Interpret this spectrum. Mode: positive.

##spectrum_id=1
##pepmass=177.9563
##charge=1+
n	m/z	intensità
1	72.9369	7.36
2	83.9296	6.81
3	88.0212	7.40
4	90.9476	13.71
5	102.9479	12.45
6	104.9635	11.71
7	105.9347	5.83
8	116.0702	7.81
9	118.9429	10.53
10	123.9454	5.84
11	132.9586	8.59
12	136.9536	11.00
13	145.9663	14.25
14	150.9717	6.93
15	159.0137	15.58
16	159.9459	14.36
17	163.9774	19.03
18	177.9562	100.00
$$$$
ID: Likely inorganic or metal-containing ion. Elutes at 0.8 min.

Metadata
Organism or sample type: Mus musculus
MS platform: Q Exactive HF
Material: pancreatic islets
Dataset: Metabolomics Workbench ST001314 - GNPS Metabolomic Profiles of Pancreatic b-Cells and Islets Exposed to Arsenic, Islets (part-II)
